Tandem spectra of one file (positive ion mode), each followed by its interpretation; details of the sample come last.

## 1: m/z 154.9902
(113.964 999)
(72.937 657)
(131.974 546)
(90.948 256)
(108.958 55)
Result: Reads as inorganic or metal-containing ion. tR 291 s.

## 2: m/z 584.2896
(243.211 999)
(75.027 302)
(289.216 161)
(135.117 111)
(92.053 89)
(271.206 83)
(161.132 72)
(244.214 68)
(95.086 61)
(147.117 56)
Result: Ranked ion formulas (unconfirmed): C29H46NO9S+ (90% of fragment height). Under C29H46NO9S+: fragments: 289.216 C19H29O2+, 271.206 C19H27O+, 243.211 C18H27+, 161.132 C12H17+, 147.117 C11H15+, 135.117 C10H15+, 95.086 C7H11+, 92.053 C3H10NS+, 75.027 C3H7S+. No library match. tR 292 s.

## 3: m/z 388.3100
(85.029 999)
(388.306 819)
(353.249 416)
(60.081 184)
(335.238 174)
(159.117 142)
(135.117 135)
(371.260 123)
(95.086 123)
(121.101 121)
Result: Small ions: 159.117 C12H15+, 135.117 C10H15+, 121.101 C9H13+, 95.086 C7H11+, 85.029 C4H5O2+, 60.081 C3H10N+. Often a marker: 85.029 (the acylcarnitine marker); isomers are possible. No formula scored well. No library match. tR 292 s.

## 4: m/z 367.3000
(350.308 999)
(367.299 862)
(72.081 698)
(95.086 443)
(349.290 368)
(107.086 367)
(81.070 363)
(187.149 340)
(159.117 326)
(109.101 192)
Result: Composition C26H39O+; not identified further. Likely class: Steroids and steroid derivatives. This scan alone may not settle the call. tR 292 s.
Peaks:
  m/z 367.299 C26H39O+ precursor
  m/z 349.290 C26H37+ (H2O lost)
  m/z 187.149 C14H19+ (C12H20O lost)
  m/z 159.117 C12H15+
  m/z 109.101 C8H13+
  m/z 107.086 C8H11+
  m/z 95.086 C7H11+
  m/z 81.070 C6H9+
Structure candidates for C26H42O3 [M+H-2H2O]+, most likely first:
  CCC(=O)CCC(C)C1CCC2C3C(O)C=C4CC(O)CCC4(C)C3CCC12C (in silico): 0.09
  CC12CCC(O)CC1=CCC1C2CCC2(C)C(CCCC3(O)CCOC3)CCC12: 0.04
  not listed: 0.87

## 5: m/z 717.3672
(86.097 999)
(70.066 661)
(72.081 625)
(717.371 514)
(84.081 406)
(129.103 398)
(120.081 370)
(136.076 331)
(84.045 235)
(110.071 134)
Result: Small ions: 136.076 C8H10NO+, 120.081 C8H10N+, 110.071 C5H8N3+, 86.097 C5H12N+, 84.081 C5H10N+, 84.045 C4H6NO+, 72.081 C4H10N+, 70.066 C4H8N+. Often a marker: 136.076 (tyrosine immonium), 120.081 (phenylalanine immonium), 86.097 (leucine or isoleucine immonium); isomers are possible. Ranked ion formulas (unconfirmed): C30H57N2O17+ (82% of fragment height). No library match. tR 293 s.

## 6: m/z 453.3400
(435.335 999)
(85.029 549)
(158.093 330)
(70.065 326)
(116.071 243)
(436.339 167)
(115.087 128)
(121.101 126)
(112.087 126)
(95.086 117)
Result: Small ions: 158.093 C6H12N3O2+, 121.101 C9H13+, 116.071 C5H10NO2+, 115.087 C5H11N2O+, 112.087 C5H10N3+, 95.086 C7H11+, 85.029 C4H5O2+, 70.065 C4H8N+. Often a marker: 70.065 (proline immonium); isomers are possible. No formula scored well. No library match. tR 293 s.

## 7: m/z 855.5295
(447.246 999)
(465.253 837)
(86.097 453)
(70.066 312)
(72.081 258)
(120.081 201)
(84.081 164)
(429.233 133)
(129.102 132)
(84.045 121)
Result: Small ions: 120.081 C8H10N+, 86.097 C5H12N+, 84.081 C5H10N+, 84.045 C4H6NO+, 72.081 C4H10N+, 70.066 C4H8N+. Often a marker: 120.081 (phenylalanine immonium), 86.097 (leucine or isoleucine immonium), 84.081 (lysine or pipecolate immonium); isomers are possible. No formula scored well. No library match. tR 295 s.

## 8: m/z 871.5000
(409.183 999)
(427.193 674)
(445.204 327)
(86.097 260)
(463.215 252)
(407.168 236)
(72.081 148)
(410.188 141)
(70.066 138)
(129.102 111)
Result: Small ions: 86.097 C5H12N+, 72.081 C4H10N+, 70.066 C4H8N+. Often a marker: 86.097 (leucine or isoleucine immonium); isomers are possible. No formula scored well. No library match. tR 296 s.

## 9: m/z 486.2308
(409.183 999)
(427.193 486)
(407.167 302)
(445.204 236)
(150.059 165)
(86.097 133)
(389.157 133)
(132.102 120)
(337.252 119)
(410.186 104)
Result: Ranked ion formulas (unconfirmed): C27H36NO5S+ (85% of fragment height). Under C27H36NO5S+: fragment formulas: 445.204 C25H33O5S+, 427.193 C25H31O4S+, 409.183 C25H29O3S+, 407.167 C25H27O3S+, 389.157 C25H25O2S+, 337.252 C24H33O+, 150.059 C5H12NO2S+, 132.102 C6H14NO2+, 86.097 C5H12N+. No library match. tR 298 s.

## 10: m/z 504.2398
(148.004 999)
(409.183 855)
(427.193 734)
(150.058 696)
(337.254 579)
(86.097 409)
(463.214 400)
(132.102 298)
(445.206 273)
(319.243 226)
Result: Small ions: 86.097 C5H12N+. Often a marker: 86.097 (leucine or isoleucine immonium); isomers are possible. Ranked ion formulas (unconfirmed): C25H39NNaO6S+ (94% of fragment height). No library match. tR 298 s.

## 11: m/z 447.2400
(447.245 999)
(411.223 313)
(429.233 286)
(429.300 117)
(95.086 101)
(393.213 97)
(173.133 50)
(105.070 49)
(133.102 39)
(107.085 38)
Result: Small ions: 173.133 C13H17+, 133.102 C10H13+, 107.085 C8H11+, 105.070 C8H9+, 95.086 C7H11+. No formula scored well. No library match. tR 298 s.

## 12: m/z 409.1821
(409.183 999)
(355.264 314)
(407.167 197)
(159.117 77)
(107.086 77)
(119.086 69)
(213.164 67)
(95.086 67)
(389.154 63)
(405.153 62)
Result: Small ions: 159.117 C12H15+, 119.086 C9H11+, 107.086 C8H11+, 95.086 C7H11+. No formula scored well. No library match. tR 298 s.

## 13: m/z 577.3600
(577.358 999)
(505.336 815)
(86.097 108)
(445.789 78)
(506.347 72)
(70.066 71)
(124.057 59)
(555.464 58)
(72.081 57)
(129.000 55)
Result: Small ions: 86.097 C5H12N+, 72.081 C4H10N+, 70.066 C4H8N+. No formula scored well. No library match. tR 299 s.

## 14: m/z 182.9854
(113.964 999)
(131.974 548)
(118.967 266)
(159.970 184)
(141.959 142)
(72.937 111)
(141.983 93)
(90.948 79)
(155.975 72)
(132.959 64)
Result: Reads as inorganic or metal-containing ion. tR 300 s.

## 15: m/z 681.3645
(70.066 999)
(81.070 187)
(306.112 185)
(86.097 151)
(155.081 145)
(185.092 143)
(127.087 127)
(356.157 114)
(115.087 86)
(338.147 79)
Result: Small ions: 127.087 C6H11N2O+, 115.087 C5H11N2O+, 86.097 C5H12N+, 81.070 C6H9+, 70.066 C4H8N+. Often a marker: 86.097 (leucine or isoleucine immonium), 70.066 (proline immonium); isomers are possible. No formula scored well. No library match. tR 302 s.

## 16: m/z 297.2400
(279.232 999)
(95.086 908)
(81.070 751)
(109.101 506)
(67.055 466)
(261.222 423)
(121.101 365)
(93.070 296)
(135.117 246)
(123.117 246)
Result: Small ions: 95.086 C7H11+, 93.070 C7H9+, 81.070 C6H9+, 67.055 C5H7+. No formula scored well. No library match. tR 302 s.

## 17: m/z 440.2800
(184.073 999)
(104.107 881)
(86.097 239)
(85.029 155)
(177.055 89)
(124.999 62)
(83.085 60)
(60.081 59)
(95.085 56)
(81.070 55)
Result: Composition C20H43NO7P+; not identified further. Likely class: Glycerophospholipids. tR 302 s.
Peaks:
  m/z 184.073 C5H15NO4P+
  m/z 177.055 C10H9O3+
  m/z 124.999 C2H6O4P+
  m/z 104.107 C5H14NO+
  m/z 95.085 C7H11+
  m/z 86.097 C5H12N+
  m/z 85.029 C4H5O2+
  m/z 83.085 C6H11+
  m/z 81.070 C6H9+
  m/z 60.081 C3H10N+

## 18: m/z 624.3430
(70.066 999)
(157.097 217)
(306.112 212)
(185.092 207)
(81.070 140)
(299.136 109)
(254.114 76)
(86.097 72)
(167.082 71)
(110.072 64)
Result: Small ions: 167.082 C8H11N2O2+, 157.097 C7H13N2O2+, 86.097 C5H12N+, 81.070 C6H9+, 70.066 C4H8N+. Often a marker: 70.066 (proline immonium); isomers are possible. No formula scored well. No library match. tR 304 s.

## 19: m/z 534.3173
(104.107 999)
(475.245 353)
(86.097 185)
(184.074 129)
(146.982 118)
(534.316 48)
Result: Tentatively the lipid LPC 16:0;O (C24H50NO8P, [M+Na]+). tR 304 s.
Peaks:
  m/z 534.316 C24H50NNaO8P+ precursor
  m/z 475.245 C21H41NaO8P+ (C3H9N lost)
  m/z 146.982 C2H5NaO4P+
  m/z 104.107 C5H14NO+
  m/z 86.097 C5H12N+

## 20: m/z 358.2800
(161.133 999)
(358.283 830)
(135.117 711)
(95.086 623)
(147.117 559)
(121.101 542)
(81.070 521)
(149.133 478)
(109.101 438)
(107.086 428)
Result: Small ions: 149.133 C11H17+, 147.117 C11H15+, 135.117 C10H15+, 121.101 C9H13+, 109.101 C8H13+, 107.086 C8H11+, 95.086 C7H11+, 81.070 C6H9+. No formula scored well. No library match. tR 304 s.

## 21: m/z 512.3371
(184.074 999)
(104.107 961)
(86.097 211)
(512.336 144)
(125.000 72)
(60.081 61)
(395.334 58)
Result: Tentatively the lipid LPC 16:0;O (C24H50NO8P, [M+H]+). tR 305 s.
Peaks:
  m/z 512.336 C24H51NO8P+ precursor
  m/z 184.074 C5H15NO4P+
  m/z 125.000 C2H6O4P+
  m/z 104.107 C5H14NO+
  m/z 86.097 C5H12N+
  m/z 60.081 C3H10N+

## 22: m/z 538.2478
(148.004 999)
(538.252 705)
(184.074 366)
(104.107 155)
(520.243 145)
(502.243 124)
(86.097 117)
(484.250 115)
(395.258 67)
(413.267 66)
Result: Small ions: 104.107 C5H14NO+, 86.097 C5H12N+. Often a marker: 104.107 (choline); isomers are possible. No formula scored well. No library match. tR 306 s.

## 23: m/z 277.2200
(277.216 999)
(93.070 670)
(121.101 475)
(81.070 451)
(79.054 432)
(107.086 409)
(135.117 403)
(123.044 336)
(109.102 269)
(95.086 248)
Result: Ranked ion formulas (unconfirmed): C15H33O2S+ (89% of fragment height). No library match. tR 306 s.

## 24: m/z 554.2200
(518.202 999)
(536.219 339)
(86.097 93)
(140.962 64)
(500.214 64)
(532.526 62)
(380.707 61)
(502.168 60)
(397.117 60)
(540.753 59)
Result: Small ions: 86.097 C5H12N+. No formula scored well. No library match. tR 307 s.

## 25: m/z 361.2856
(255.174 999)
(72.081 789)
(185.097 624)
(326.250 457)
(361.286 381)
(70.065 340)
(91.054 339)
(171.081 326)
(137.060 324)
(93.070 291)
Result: Tentative composition C22H37N2O2+. Another ion of the same compound would help confirm this. tR 310 s.
Peaks:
  m/z 361.286 C22H37N2O2+ precursor
  m/z 326.250 C22H32NO+ (H2O + NH3 lost)
  m/z 185.097 C13H13O+ (C9H24N2O lost)
  m/z 171.081 C12H11O+ (C10H26N2O lost)
  m/z 137.060 C8H9O2+
  m/z 93.070 C7H9+
  m/z 91.054 C7H7+
  m/z 72.081 C4H10N+
  m/z 70.065 C4H8N+

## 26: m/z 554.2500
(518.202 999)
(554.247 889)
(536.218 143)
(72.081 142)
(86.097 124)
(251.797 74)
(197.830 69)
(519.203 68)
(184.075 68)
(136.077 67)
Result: Small ions: 86.097 C5H12N+, 72.081 C4H10N+. No formula scored well. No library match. tR 312 s.

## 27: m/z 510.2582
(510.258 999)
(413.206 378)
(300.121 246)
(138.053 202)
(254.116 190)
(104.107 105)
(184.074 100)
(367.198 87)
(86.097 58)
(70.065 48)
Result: C26H37N3NaO6+; most likely C26H37N3O6 as [M+Na]+. No structure assigned. tR 312 s.
Peaks:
  m/z 510.258 C26H37N3NaO6+ precursor
  m/z 413.206 C21H30N2NaO5+ (C5H7NO lost)
  m/z 367.198 C20H28N2NaO3+ (C6H9NO3 lost)
  m/z 300.121 C15H19NNaO4+
  m/z 254.116 C14H17NNaO2+
  m/z 184.074 C10H11NNaO+
  m/z 138.053 C5H9NNaO2+
  m/z 104.107 C5H14NO+
  m/z 86.097 C5H12N+
  m/z 70.065 C4H8N+

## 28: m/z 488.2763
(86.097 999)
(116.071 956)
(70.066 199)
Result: C26H38N3O6+; most likely C26H37N3O6 as [M+H]+. No structure assigned. Likely class: Carboxylic acids and derivatives. tR 313 s.
Peaks:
  m/z 116.071 C5H10NO2+
  m/z 86.097 C5H12N+
  m/z 70.066 C4H8N+
Structure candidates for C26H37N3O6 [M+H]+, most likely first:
  CCC(C)C(NC(=O)C(=O)Cc1ccccc1)C(=O)NC(C(=O)N1CCCC1C(=O)O)C(C)CC (in silico): 0.09
  CCC(C)C(NC(=O)C(CC(C)C)NC(=O)C(=O)Cc1ccccc1)C(=O)N1CCCC1C(=O)O (in silico): 0.03
  not listed: 0.88

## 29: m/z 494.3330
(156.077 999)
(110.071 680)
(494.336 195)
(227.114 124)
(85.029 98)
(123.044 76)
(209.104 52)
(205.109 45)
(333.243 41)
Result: Tentatively CCCCCCCCCCCCCC(=O)NCC(=O)NC(C)C(=O)NC(Cc1cnc[nH]1)C(=O)O or a related isomer (C25H43N5O5, [M+H]+). Likely class: Polypeptides. tR 316 s.
Peaks:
  m/z 494.336 C25H44N5O5+ precursor
  m/z 333.243 C21H33O3+ (C4H11N5O2 lost)
  m/z 227.114 C9H15N4O3+
  m/z 209.104 C9H13N4O2+
  m/z 205.109 C10H13N4O+
  m/z 156.077 C6H10N3O2+
  m/z 123.044 C7H7O2+
  m/z 110.071 C5H8N3+
  m/z 85.029 C4H5O2+
Structure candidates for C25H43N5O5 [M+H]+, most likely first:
  CCCCCCCCCCCCCC(=O)NCC(=O)NC(C)C(=O)NC(Cc1cnc[nH]1)C(=O)O: 0.65
  not listed: 0.35

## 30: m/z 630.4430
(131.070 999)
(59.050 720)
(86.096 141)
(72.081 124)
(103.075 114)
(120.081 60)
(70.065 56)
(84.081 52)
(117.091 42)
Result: Tentative composition C30H64NO12+. tR 317 s.
Peaks:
  m/z 131.070 C6H11O3+
  m/z 117.091 C6H13O2+
  m/z 103.075 C5H11O2+
  m/z 59.050 C3H7O+
Structure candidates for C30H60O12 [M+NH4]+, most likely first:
  CC(O)COC(C)COC(C)COC(C)COC(C)COC(C)COC(C)COC(C)COC(C)COC(C)C(=O)O (in silico): 0.07
  CC(O)COC(C)COC(C)COC(C)COC(C)COC(C)COC(C)COC(C)COC(C)COCCC(=O)O: 0.04
  not listed: 0.89

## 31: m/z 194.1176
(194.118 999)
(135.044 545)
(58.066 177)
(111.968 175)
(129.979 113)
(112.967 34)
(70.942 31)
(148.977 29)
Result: C11H16NO2+; most likely C11H16NO2 as [M]+. No structure assigned. tR 317 s.
Peaks:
  m/z 194.118 C11H16NO2+ precursor
  m/z 135.044 C8H7O2+ (C3H9N lost)
  m/z 58.066 C3H8N+ (C8H8O2 lost)
Structure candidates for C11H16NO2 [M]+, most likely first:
  (4-carboxyphenyl)methyl-trimethylazanium, C[N+](C)(C)Cc1ccc(C(=O)O)cc1: 0.50
  not listed: 0.50

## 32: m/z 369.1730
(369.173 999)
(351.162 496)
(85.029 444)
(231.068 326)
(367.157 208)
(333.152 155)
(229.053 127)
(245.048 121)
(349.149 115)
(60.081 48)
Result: Reads as iron adduct ion (FeC18H33O4+). tR 318 s.

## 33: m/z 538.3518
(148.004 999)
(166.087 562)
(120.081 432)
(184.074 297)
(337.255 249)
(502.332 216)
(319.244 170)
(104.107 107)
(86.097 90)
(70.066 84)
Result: Tentatively Phe-CA, CC(CCC(=O)NC(Cc1ccccc1)C(=O)O)C1CCC2C3C(O)CC4CC(O)CCC4(C)C3CC(O)C12C or a related isomer (C33H49NO6, [M+H-H2O]+). Likely class: Steroids and steroid derivatives. tR 319 s.
Peaks:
  m/z 502.332 C33H44NO3+ (2 H2O lost)
  m/z 184.074 C9H12O4+•
  m/z 166.087 C9H12NO2+
  m/z 120.081 C8H10N+
  m/z 104.107 C5H14NO+
  m/z 86.097 C5H12N+
  m/z 70.066 C4H8N+
Structure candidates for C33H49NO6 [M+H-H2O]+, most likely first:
  Phe-CA, CC(CCC(=O)NC(Cc1ccccc1)C(=O)O)C1CCC2C3C(O)CC4CC(O)CCC4(C)C3CC(O)C12C: 0.17
  not listed: 0.83

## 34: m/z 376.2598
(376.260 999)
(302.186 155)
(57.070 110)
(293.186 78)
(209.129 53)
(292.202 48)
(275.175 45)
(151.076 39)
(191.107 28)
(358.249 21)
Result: Likely CC(C)(C)C(=O)Nc1cc(NC(=O)C(C)(C)C)cc(NC(=O)C(C)(C)C)c1 (C21H33N3O3, [M+H]+). tR 319 s.
Peaks:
  m/z 376.260 C21H34N3O3+ precursor
  m/z 358.249 C21H32N3O2+ (H2O lost)
  m/z 302.186 C17H24N3O2+ (C4H10O lost)
  m/z 293.186 C16H25N2O3+ (C5H9N lost)
  m/z 292.202 C16H26N3O2+ (C5H8O lost)
  m/z 275.175 C16H23N2O2+ (C5H11NO lost)
  m/z 209.129 C11H17N2O2+ (C10H17NO lost)
  m/z 191.107 C12H15O2+ (C9H19N3O lost)
  m/z 151.076 C9H11O2+
  m/z 57.070 C4H9+
Structure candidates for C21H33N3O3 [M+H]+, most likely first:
  CC(C)(C)C(=O)Nc1cc(NC(=O)C(C)(C)C)cc(NC(=O)C(C)(C)C)c1: 0.75
  not listed: 0.25

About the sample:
Organism: Mus musculus
Mass spectrometer: Q Exactive
Material: jejunum
Method: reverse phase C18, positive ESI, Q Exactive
Extract: methanol-water (1:1)
Dataset: ABX 3D Mouse Plates 1-16
